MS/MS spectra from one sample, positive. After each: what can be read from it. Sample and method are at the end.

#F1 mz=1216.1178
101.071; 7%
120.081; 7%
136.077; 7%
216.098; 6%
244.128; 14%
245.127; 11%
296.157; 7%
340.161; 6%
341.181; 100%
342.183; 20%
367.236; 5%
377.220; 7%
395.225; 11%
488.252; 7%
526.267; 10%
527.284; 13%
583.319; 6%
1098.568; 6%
Small ions: 120.081 C8H10N+, 101.071 C4H9N2O+. RT = 306 s

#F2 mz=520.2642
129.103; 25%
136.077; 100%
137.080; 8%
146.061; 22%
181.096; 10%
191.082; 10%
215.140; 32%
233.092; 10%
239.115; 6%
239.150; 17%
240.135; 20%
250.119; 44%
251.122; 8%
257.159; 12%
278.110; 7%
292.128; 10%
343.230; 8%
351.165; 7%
Small ions: 136.077 C8H10NO+, 129.103 C6H13N2O+. RT = 180 s

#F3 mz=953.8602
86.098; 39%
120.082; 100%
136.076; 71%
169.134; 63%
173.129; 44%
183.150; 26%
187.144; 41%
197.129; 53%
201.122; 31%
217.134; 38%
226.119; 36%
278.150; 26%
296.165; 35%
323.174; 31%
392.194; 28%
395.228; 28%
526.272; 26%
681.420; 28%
Small ions: 169.134 C9H17N2O+, 120.082 C8H10N+. RT = 321 s

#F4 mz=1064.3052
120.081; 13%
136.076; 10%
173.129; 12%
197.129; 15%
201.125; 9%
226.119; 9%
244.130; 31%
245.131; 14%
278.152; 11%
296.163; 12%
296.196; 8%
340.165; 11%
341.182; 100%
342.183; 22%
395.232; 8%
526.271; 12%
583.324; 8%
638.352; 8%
Small ions: 120.081 C8H10N+. RT = 308 s

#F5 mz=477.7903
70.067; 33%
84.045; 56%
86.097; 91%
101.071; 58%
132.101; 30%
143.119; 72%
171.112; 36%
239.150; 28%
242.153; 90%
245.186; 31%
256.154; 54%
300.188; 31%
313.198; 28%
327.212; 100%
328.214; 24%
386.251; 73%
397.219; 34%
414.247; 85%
Small ions: 143.119 C7H15N2O+, 101.071 C4H9N2O+, 86.097 C5H12N+, 84.045 C4H6NO+. RT = 226 s

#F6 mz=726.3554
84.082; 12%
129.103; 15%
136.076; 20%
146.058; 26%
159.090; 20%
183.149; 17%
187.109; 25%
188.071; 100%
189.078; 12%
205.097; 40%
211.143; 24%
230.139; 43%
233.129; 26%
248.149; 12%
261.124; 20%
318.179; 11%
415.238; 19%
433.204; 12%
Small ions: 136.076 C8H10NO+, 129.103 C6H13N2O+. RT = 262 s

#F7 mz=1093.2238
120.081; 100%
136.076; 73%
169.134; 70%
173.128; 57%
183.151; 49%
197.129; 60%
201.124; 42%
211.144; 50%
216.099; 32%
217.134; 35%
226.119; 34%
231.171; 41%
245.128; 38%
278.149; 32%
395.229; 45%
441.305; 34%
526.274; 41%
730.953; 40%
Small ions: 136.076 C8H10NO+, 120.081 C8H10N+. RT = 320 s

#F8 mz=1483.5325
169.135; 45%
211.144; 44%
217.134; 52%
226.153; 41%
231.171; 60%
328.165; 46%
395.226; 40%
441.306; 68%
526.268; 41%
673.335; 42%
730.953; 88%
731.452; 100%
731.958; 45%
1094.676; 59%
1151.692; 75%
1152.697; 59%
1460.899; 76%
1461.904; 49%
Small ions: 169.135 C9H17N2O+. RT = 325 s

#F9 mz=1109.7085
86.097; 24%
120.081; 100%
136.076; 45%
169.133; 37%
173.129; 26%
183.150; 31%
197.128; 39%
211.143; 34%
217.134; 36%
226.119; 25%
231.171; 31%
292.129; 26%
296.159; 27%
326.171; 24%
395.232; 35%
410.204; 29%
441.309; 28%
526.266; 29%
Small ions: 136.076 C8H10NO+, 120.081 C8H10N+, 86.097 C5H12N+. RT = 319 s

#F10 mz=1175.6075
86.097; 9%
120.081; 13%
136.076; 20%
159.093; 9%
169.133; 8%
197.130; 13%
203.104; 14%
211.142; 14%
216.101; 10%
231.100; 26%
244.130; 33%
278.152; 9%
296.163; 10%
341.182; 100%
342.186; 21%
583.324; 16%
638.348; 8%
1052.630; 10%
Small ions: 120.081 C8H10N+, 86.097 C5H12N+. RT = 305 s

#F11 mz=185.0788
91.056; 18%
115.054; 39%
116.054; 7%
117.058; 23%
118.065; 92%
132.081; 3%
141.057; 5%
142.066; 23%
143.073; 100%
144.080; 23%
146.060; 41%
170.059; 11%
Small ions: 118.065 C8H8N+. RT = 48 s

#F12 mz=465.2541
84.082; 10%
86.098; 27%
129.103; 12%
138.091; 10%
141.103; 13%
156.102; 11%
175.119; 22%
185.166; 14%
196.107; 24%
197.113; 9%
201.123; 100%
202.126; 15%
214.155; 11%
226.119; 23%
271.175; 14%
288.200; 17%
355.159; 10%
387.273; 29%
Small ions: 156.102 C8H14NO2+, 129.103 C6H13N2O+. RT = 237 s

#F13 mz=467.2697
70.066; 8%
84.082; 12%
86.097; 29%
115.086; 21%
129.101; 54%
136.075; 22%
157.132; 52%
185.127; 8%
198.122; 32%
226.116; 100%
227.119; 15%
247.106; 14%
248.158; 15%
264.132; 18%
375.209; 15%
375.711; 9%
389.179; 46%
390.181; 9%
Small ions: 86.097 C5H12N+, 84.082 C5H10N+, 70.066 C4H8N+. RT = 217 s

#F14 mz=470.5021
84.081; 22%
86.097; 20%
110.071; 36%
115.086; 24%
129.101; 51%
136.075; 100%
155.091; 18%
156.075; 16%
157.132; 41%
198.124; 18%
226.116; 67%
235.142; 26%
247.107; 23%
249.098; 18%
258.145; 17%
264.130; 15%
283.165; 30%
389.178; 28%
Small ions: 115.086 C5H11N2O+, 110.071 C5H8N3+, 86.097 C5H12N+, 84.081 C5H10N+. RT = 219 s

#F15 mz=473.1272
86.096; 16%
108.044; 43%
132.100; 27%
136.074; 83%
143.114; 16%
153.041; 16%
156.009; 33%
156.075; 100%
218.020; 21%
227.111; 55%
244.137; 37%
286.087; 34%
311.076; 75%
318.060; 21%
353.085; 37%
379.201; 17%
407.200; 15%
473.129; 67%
Losses from the precursor: C6H10O5 to 311.076. Small ions: 86.096 C5H12N+. RT = 214 s

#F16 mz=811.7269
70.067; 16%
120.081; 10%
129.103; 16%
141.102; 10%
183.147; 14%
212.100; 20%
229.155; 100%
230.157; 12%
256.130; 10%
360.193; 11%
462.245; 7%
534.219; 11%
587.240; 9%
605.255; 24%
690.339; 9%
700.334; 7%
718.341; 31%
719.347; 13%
Small ions: 129.103 C6H13N2O+, 120.081 C8H10N+. RT = 262 s

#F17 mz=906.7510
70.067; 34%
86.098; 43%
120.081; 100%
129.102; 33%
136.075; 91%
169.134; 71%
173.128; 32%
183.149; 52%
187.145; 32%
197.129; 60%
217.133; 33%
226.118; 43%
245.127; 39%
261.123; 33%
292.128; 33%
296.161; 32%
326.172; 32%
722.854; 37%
Small ions: 169.134 C9H17N2O+, 120.081 C8H10N+. RT = 314 s

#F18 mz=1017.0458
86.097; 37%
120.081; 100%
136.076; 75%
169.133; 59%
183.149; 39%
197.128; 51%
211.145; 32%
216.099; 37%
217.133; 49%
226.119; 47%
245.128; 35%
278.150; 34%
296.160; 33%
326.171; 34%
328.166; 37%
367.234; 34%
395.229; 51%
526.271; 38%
Small ions: 120.081 C8H10N+, 86.097 C5H12N+. RT = 315 s

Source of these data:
Source given for the study: food metagenome
Instrument: maXis
Extract: ethanol
Method: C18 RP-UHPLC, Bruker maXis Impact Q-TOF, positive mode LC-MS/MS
Material: food and beverage
Dataset: Global Foodomics dataset 3500
MassIVE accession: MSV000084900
